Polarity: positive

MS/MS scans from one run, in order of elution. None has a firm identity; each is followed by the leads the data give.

{"id": 1, "precursor": 279.1327, "precursor_charge": "1+", "rt_s": 30, "mz": [55.055, 70.065, 71.069, 72.081, 81.034, 84.044, 84.081, 85.029, 86.097, 87.044, 97.028, 100.076, 101.060, 111.044, 113.060, 120.081, 143.071, 149.024, 181.097, 260.078, 262.106, 279.133], "RelativeIntensity": [42, 999, 46, 42, 117, 36, 38, 76, 57, 46, 77, 31, 105, 30, 94, 298, 55, 37, 30, 36, 37, 482], "annotation": ["C4H7+", "C4H8N+", "", "C4H10N+", "C5H5O+", "", "", "C4H5O2+", "C5H12N+", "C4H7O2+", "C5H5O2+", "", "C5H9O2+", "", "C6H9O2+", "C8H10N+", "C7H11O3+", "", "", "", "", "C14H19N2O4+ precursor"]}
-> Tentatively prolyltyrosine, O=C(O)C(Cc1ccc(O)cc1)NC(=O)C1CCCN1 or a related isomer (C14H18N2O4, [M+H]+). Class: Carboxylic acids and derivatives. Estimated probability 0.60.
Ranked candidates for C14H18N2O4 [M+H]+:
0.60 prolyltyrosine, O=C(O)C(Cc1ccc(O)cc1)NC(=O)C1CCCN1
0.40 not listed

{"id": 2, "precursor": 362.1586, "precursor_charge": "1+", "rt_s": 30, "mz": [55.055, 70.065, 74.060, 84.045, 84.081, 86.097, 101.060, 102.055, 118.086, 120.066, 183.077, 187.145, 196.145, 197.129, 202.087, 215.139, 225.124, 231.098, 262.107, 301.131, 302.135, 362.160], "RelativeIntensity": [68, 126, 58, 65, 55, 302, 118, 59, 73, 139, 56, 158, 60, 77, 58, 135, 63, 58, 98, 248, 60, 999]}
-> Low-mass fragments fit 120.066 C4H10NO3+, 118.086 C5H12NO2+, 102.055 C4H8NO2+, 101.060 C5H9O2+, 86.097 C5H12N+, 84.081 C5H10N+, 84.045 C4H6NO+, 74.060 C3H8NO+, 70.065 C4H8N+, 55.055 C4H7+.

{"id": 3, "precursor": 246.1446, "precursor_charge": "1+", "rt_s": 31, "mz": [69.070, 86.060, 86.097, 87.044, 87.055, 98.024, 100.076, 101.060, 104.071, 110.024, 118.086, 124.040, 132.102, 141.103, 155.118, 166.086, 183.113, 187.108, 200.140, 212.092, 229.118, 246.145], "RelativeIntensity": [99, 53, 212, 93, 205, 89, 177, 200, 118, 79, 151, 61, 110, 325, 52, 360, 53, 224, 126, 416, 186, 999], "annotation": ["C5H9+", "C4H8NO+", "C5H12N+", "C4H7O2+", "C3H7N2O+", "C4H4NO2+", "C5H10NO+", "C5H9O2+", "C4H10NO2+", "C5H4NO2+", "C5H12NO2+", "C6H6NO2+", "C6H14NO2+", "C7H13N2O+", "C8H15N2O+ (C2H5NO3 lost)", "C9H12NO2+ (CH8N2O2 lost)", "C9H15N2O2+ (CH5NO2 lost)", "C8H15N2O3+ (C2H5NO lost)", "C9H18N3O2+ (CH2O2 lost)", "", "C10H17N2O4+ (NH3 lost)", "C10H20N3O4+ precursor"]}
-> Ion C10H20N3O4+, likely [M+H]+ of C10H19N3O4; structure open. Estimated probability 0.96.
Ranked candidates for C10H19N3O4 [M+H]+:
0.11 Asparaginyl-Isoleucine, CCC(C)C(NC(=O)C(N)CC(N)=O)C(=O)O
0.05 Asn-Leu, CC(C)CC(NC(=O)C(N)CC(N)=O)C(=O)O
0.84 not listed

{"id": 4, "precursor": 233.1497, "precursor_charge": "1+", "rt_s": 32, "mz": [56.050, 58.066, 74.060, 75.064, 84.045, 86.097, 87.100, 100.076, 101.071, 132.102, 133.106, 142.123, 143.118, 169.134, 187.145, 188.148, 215.139, 233.150], "RelativeIntensity": [86, 34, 999, 33, 27, 256, 14, 11, 56, 359, 24, 23, 18, 27, 302, 32, 66, 171], "annotation": ["C3H6N+", "", "C3H8NO+", "", "", "C5H12N+", "", "", "C4H9N2O+", "C6H14NO2+", "", "", "", "", "C9H19N2O2+ (CH2O2 lost)", "", "C10H19N2O3+ (H2O lost)", "C10H21N2O4+ precursor"]}
-> Ion C10H21N2O4+, likely [M+H]+ of C10H20N2O4; structure open. Class: Carboxylic acids and derivatives. Estimated probability 0.99.
Ranked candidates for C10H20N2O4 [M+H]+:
0.30 Threonylleucine, CC(C)CC(NC(=O)C(N)C(C)O)C(=O)O
0.10 Thr-Ile, CCC(C)C(NC(=O)C(N)C(C)O)C(=O)O
0.60 not listed

{"id": 5, "precursor": 249.1265, "precursor_charge": "1+", "rt_s": 32, "mz": [55.055, 70.065, 72.081, 73.084, 74.060, 81.034, 84.045, 100.076, 101.060, 104.053, 111.044, 126.055, 133.032, 138.055, 150.059, 150.092, 178.054, 222.044, 231.077, 232.061, 232.097, 249.124], "RelativeIntensity": [55, 26, 999, 42, 38, 65, 38, 27, 29, 45, 36, 73, 52, 38, 278, 26, 26, 67, 81, 53, 33, 190], "annotation": ["C4H7+", "", "C4H10N+", "", "", "C5H5O+", "", "", "", "C4H10NS+", "", "C6H8NO2+", "C5H9O2S+", "", "C5H12NO2S+ (C5H9NO lost)", "", "", "", "", "", "", ""]}
-> Ion C10H21N2O3S+, likely [M+H]+ of C10H20N2O3S; structure open. Class: Carboxylic acids and derivatives. Estimated probability 0.96.
Ranked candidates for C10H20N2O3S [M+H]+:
0.30 CSCCC(NC(=O)C(N)C(C)C)C(=O)O
0.70 not listed

{"id": 6, "precursor": 227.1025, "precursor_charge": "1+", "rt_s": 33, "mz": [55.055, 70.065, 83.049, 84.045, 86.097, 87.044, 101.060, 116.071, 126.055, 141.103, 166.087, 181.097, 182.082, 192.066, 192.102, 208.108, 209.092, 209.128, 210.096, 210.113, 210.124, 227.103], "RelativeIntensity": [82, 999, 81, 588, 185, 77, 116, 857, 275, 98, 97, 500, 89, 74, 81, 310, 865, 135, 105, 197, 84, 448], "annotation": ["C4H7+", "C4H8N+", "C5H7O+", "C4H6NO+", "C5H12N+", "C4H7O2+", "C5H9O2+", "C5H10NO2+", "C6H8NO2+", "C7H13N2O+ (C3H2O3 lost)", "C9H12NO2+ (CH3NO2 lost)", "C9H13N2O2+ (CH2O2 lost)", "C9H12NO3+ (CH3NO lost)", "C10H10NO3+ (H2O + NH3 lost)", "", "", "C10H13N2O3+ (H2O lost)", "", "", "", "", "C10H15N2O4+ precursor"]}
-> Likely Cyclo(Pro-Glu), O=C(O)CCC1NC(=O)C2CCCN2C1=O or a close isomer (C10H14N2O4, [M+H]+). Class: Carboxylic acids and derivatives. Estimated probability 0.71.
Ranked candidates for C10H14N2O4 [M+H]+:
0.71 Cyclo(Pro-Glu), O=C(O)CCC1NC(=O)C2CCCN2C1=O
0.29 not listed

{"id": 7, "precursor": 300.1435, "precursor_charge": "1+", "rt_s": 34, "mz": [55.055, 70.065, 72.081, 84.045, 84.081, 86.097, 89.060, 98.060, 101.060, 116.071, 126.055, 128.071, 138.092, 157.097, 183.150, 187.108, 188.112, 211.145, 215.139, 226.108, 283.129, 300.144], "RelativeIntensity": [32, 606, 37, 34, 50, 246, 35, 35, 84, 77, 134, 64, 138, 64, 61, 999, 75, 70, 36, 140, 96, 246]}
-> Mass differences fit C6H10O5 to 138.092. Low-mass fragments fit 157.097 C7H13N2O2+, 138.092 C8H12NO+, 128.071 C6H10NO2+, 126.055 C6H8NO2+, 116.071 C5H10NO2+, 101.060 C5H9O2+, 86.097 C5H12N+, 84.081 C5H10N+, 70.065 C4H8N+.

{"id": 8, "precursor": 300.1914, "precursor_charge": "1+", "rt_s": 35, "mz": [55.055, 70.065, 72.081, 84.081, 86.097, 100.076, 101.060, 111.044, 116.071, 126.055, 128.071, 138.092, 166.098, 183.150, 187.108, 188.111, 211.145, 215.139, 226.108, 229.130, 283.129, 300.191], "RelativeIntensity": [37, 610, 53, 49, 210, 34, 71, 35, 79, 69, 59, 97, 56, 81, 999, 98, 74, 44, 100, 67, 81, 144], "annotation": ["", "C4H8N+", "C4H10N+", "C5H10N+", "C5H12N+", "", "C5H9O2+", "", "C5H10NO2+", "C6H8NO2+", "C6H10NO2+", "C8H12NO+", "C8H12N3O+", "C10H19N2O+", "C8H15N2O3+", "", "C11H19N2O2+ (C3H7NO2 lost)", "C10H19N2O3+ (C4H7NO lost)", "C11H16NO4+ (C3H10N2 lost)", "", "", "C14H26N3O4+ precursor"]}
-> Ion C14H26N3O4+, likely [M+H]+ of C14H25N3O4; structure open. Estimated probability 0.95.
Ranked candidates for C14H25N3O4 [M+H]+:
0.16 Ile-Pro-Ala, CCC(C)C(N)C(=O)N1CCCC1C(=O)NC(C)C(=O)O
0.11 Leu-Pro-Ala, CC(C)CC(N)C(=O)N1CCCC1C(=O)NC(C)C(=O)O
0.73 not listed

{"id": 9, "precursor": 242.1005, "precursor_charge": "1+", "rt_s": 36, "mz": [55.055, 70.065, 83.049, 83.061, 84.045, 86.097, 98.096, 100.112, 101.060, 111.044, 112.037, 123.044, 132.102, 142.050, 153.052, 196.108, 197.129, 206.093, 224.091, 224.103, 225.123, 242.101], "RelativeIntensity": [58, 62, 56, 77, 93, 144, 49, 65, 102, 128, 95, 70, 56, 210, 70, 79, 88, 120, 112, 81, 109, 999], "annotation": ["C4H7+", "C4H8N+", "C5H7O+", "", "C4H6NO+", "C5H12N+", "C6H12N+", "C6H14N+", "C5H9O2+", "C6H7O2+", "C3H7NNaO2+", "C7H7O2+", "C6H14NO2+", "C6H8NO3+", "C6H10NaO3+ (C3H7NO2 lost)", "", "", "", "C9H15NNaO4+ (H2O lost)", "", "", "C9H17NNaO5+ precursor"]}
-> Likely pantothenic acid, CC(C)(CO)C(O)C(=O)NCCC(=O)O or a close isomer (C9H17NO5, [M+Na]+). A better scan would help confirm this. Estimated probability 0.75.
Ranked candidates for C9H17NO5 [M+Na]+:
0.45 pantothenic acid, CC(C)(CO)C(O)C(=O)NCCC(=O)O
0.55 not listed

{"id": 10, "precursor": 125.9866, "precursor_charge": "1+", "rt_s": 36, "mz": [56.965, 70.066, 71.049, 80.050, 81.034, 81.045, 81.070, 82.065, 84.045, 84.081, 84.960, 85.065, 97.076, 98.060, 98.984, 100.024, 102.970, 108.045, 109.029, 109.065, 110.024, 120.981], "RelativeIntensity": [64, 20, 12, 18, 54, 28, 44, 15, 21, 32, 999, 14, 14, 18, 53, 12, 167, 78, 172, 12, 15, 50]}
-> Likely calcium adduct ion: CaC3H4NO2+. Estimated probability 0.65.

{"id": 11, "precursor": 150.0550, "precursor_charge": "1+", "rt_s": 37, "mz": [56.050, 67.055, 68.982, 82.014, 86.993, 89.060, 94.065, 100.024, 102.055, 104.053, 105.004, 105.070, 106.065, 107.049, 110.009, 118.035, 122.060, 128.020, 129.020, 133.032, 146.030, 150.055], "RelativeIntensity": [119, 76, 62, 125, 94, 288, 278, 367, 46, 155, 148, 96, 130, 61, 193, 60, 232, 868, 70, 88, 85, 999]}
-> Tentative composition C8H8NO2+. Much of the strong signal is not assigned to this ion.

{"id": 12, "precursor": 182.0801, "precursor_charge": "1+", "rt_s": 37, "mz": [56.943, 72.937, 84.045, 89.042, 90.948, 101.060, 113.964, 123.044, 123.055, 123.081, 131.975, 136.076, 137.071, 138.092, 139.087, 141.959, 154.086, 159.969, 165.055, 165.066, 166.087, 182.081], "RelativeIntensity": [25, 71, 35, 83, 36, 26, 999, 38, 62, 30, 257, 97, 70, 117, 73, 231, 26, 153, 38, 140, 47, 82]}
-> Low-mass fragments fit 138.092 C8H12NO+, 137.071 C7H9N2O+, 136.076 C8H10NO+, 123.055 C6H7N2O+.

{"id": 13, "precursor": 300.1562, "precursor_charge": "1+", "rt_s": 37, "mz": [55.055, 70.065, 72.081, 86.097, 87.044, 89.060, 100.076, 101.060, 126.055, 126.092, 144.102, 154.087, 154.098, 182.093, 187.108, 188.112, 196.108, 214.119, 226.108, 282.145, 283.149, 300.156], "RelativeIntensity": [39, 250, 28, 94, 27, 30, 31, 109, 28, 51, 142, 25, 57, 126, 340, 26, 30, 34, 33, 253, 37, 999], "annotation": ["C4H7+", "C4H8N+", "C4H10N+", "C5H12N+", "C4H7O2+", "C4H9O2+", "C5H10NO+", "C5H9O2+", "C6H8NO2+", "C7H12NO+", "C7H14NO2+", "C8H12NO2+", "C7H12N3O+", "C8H12N3O2+", "C8H15N2O3+", "", "C9H14N3O2+", "C9H16N3O3+ (C4H6O2 lost)", "C11H16NO4+ (C2H6N2O lost)", "C13H20N3O4+ (H2O lost)", "", "C13H22N3O5+ precursor"]}
-> Tentative composition C13H22N3O5+. A better scan would help confirm this. Estimated probability 0.71.

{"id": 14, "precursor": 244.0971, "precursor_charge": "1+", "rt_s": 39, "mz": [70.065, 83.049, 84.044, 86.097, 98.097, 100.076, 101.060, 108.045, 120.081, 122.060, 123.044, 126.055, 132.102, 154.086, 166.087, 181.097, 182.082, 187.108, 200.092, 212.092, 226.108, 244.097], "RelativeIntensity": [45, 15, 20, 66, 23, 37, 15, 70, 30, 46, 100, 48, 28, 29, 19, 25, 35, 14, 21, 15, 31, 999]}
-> Ion C14H14NO3+, likely [M+H]+ of C14H13NO3; structure open.

{"id": 15, "precursor": 266.1388, "precursor_charge": "1+", "rt_s": 40, "mz": [55.055, 59.050, 70.066, 83.049, 86.097, 88.039, 90.055, 96.044, 101.060, 120.081, 121.065, 148.076, 166.086, 167.082, 167.090, 168.066, 202.051, 220.060, 248.055, 248.091, 250.107, 266.139], "RelativeIntensity": [146, 27, 14, 57, 13, 25, 21, 126, 235, 43, 13, 23, 518, 16, 51, 17, 20, 16, 22, 12, 16, 999], "annotation": ["C4H7+", "C3H7O+", "", "C5H7O+", "", "C3H6NO2+", "C3H8NO2+", "C5H6NO+", "C5H9O2+", "C8H10N+", "", "C9H10NO+", "C9H12NO2+", "", "", "", "", "", "", "", "", "C14H20NO4+ precursor"]}
-> Tentative composition C14H20NO4+. Estimated probability 0.83.

{"id": 16, "precursor": 208.1337, "precursor_charge": "1+", "rt_s": 40, "mz": [55.055, 70.065, 84.081, 86.097, 87.044, 89.060, 101.060, 103.039, 108.081, 110.060, 120.081, 122.097, 123.100, 149.107, 164.071, 181.097, 190.123, 191.118, 192.066, 192.102, 193.097, 208.134], "RelativeIntensity": [45, 55, 43, 30, 255, 34, 83, 45, 61, 137, 51, 432, 46, 34, 30, 69, 48, 98, 41, 55, 38, 999], "annotation": ["C4H7+", "C4H8N+", "C5H10N+", "C5H12N+", "C4H7O2+", "", "C5H9O2+", "", "C7H10N+", "C6H8NO+ (C6H10O lost)", "C8H10N+ (C4H8O2 lost)", "C8H12N+ (C4H6O2 lost)", "", "", "C9H10NO2+ (C3H8 lost)", "", "C12H16NO+ (H2O lost)", "", "", "C11H14NO2+ (CH4 lost)", "", "C12H18NO2+ precursor"]}
-> Tentative composition C12H18NO2+. Estimated probability 0.85.

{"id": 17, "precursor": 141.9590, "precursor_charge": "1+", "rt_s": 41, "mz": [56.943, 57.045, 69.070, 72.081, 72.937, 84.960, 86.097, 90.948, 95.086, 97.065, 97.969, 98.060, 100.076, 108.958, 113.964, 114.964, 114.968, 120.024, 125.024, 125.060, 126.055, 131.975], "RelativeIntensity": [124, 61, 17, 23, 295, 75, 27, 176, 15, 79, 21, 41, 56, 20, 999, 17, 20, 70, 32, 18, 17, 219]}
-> Likely inorganic or metal-containing ion. Estimated probability 0.80.

{"id": 18, "precursor": 387.2723, "precursor_charge": "1+", "rt_s": 41, "mz": [60.056, 70.065, 71.049, 72.081, 84.081, 86.097, 110.097, 112.087, 115.087, 129.103, 140.082, 157.109, 169.134, 173.129, 197.129, 211.156, 215.139, 228.182, 257.161, 274.187, 370.245, 387.272], "RelativeIntensity": [182, 901, 85, 273, 90, 297, 65, 215, 67, 64, 89, 160, 239, 93, 63, 386, 150, 67, 156, 297, 74, 999], "annotation": ["", "C4H8N+", "C4H7O+", "C4H10N+", "C5H10N+", "C5H12N+", "C7H12N+", "C5H10N3+", "C5H11N2O+", "C6H13N2O+", "C6H10N3O+", "C6H13N4O+", "C9H17N2O+", "C8H17N2O2+", "C10H17N2O2+", "C10H19N4O+", "C10H19N2O3+", "C10H22N5O+", "C11H21N4O3+", "C11H24N5O3+", "C17H32N5O4+ (NH3 lost)", "C17H35N6O4+ precursor"]}
-> Ion C17H35N6O4+, likely [M+H]+ of C17H34N6O4; structure open. Class: Polypeptides. Estimated probability 0.97.
Ranked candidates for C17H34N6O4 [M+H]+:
0.17 Arg-Val-Ile, CCC(C)C(NC(=O)C(NC(=O)C(N)CCCN=C(N)N)C(C)C)C(=O)O
0.09 Arg-Val-Leu, CC(C)CC(NC(=O)C(NC(=O)C(N)CCCN=C(N)N)C(C)C)C(=O)O
0.74 not listed

{"id": 19, "precursor": 319.1284, "precursor_charge": "1+", "rt_s": 42, "mz": [60.045, 70.065, 72.081, 74.060, 86.097, 98.060, 116.071, 132.102, 141.066, 143.082, 159.077, 161.092, 189.087, 197.129, 203.139, 211.087, 212.091, 233.150, 301.118, 302.122, 302.171, 319.128], "RelativeIntensity": [90, 79, 73, 115, 352, 164, 538, 189, 127, 446, 109, 432, 419, 76, 107, 657, 109, 82, 999, 184, 122, 920], "annotation": ["C2H6NO+", "C4H8N+", "C4H10N+", "C3H8NO+", "C5H12N+", "C5H8NO+", "C5H10NO2+", "C6H14NO2+", "C6H9N2O2+", "C6H11N2O2+", "C6H11N2O3+", "C6H13N2O3+", "C7H13N2O4+", "", "", "C13H11N2O+", "", "", "C16H17N2O4+ (H2O lost)", "", "", "C16H19N2O5+ precursor"]}
-> Ion C16H19N2O5+, likely [M+H]+ of C16H18N2O5; structure open. A better scan would help confirm this. Estimated probability 0.73.
Ranked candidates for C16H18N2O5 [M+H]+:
0.08 1-(9H-pyrido[3,4-b]indol-1-yl)pentane-1,2,3,4,5-pentol, OCC(O)C(O)C(O)C(O)c1nccc2c1[nH]c1ccccc12 (in silico)
0.04 OCc1cc2c([nH]c3ccccc32)c(C(O)C(O)C(O)CO)n1
0.03 1-(1H-perimidin-2-yl)pentane-1,2,3,4,5-pentol, OCC(O)C(O)C(O)C(O)C1=Nc2cccc3cccc(c23)N1
0.85 not listed

{"id": 20, "precursor": 155.0816, "precursor_charge": "1+", "rt_s": 43, "mz": [70.065, 72.937, 79.021, 81.070, 82.065, 83.049, 95.049, 97.065, 99.092, 109.065, 110.060, 110.071, 111.044, 111.081, 113.964, 127.087, 131.975, 137.060, 138.019, 138.055, 139.076, 155.082], "RelativeIntensity": [132, 65, 125, 132, 73, 38, 32, 42, 33, 75, 92, 35, 128, 72, 130, 152, 37, 35, 48, 43, 163, 999], "annotation": ["C4H8N+ (C3H3NO2 lost)", "", "", "C6H9+ (CH2N2O2 lost)", "C5H8N+ (C2H3NO2 lost)", "C5H7O+ (C2H4N2O lost)", "C6H7O+ (CH4N2O lost)", "C6H9O+ (CH2N2O lost)", "C5H11N2+ (C2O2 lost)", "", "C6H8NO+ (CH3NO lost)", "", "C6H7O2+ (CH4N2 lost)", "", "", "C6H11N2O+ (CO lost)", "", "", "", "C7H8NO2+ (NH3 lost)", "", "C7H11N2O2+ precursor"]}
-> Composition C7H11N2O2+; not identified further. Estimated probability 0.93.

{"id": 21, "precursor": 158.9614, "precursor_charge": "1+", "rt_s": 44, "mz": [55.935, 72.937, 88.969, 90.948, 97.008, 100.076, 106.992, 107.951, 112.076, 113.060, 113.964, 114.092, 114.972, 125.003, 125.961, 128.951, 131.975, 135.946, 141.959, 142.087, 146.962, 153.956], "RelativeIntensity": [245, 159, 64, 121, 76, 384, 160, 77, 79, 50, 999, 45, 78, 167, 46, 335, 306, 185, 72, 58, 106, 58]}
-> Likely inorganic or metal-containing ion. Estimated probability 0.80.

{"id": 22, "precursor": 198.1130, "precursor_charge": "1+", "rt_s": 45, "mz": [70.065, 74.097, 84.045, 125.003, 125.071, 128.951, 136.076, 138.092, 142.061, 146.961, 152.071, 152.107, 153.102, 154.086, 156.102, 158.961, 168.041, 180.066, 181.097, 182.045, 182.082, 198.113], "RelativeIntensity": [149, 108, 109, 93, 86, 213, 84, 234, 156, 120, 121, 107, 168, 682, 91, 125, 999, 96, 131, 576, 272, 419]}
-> Tentative composition C10H16NO3+. This spectrum alone may not be enough to confirm it.
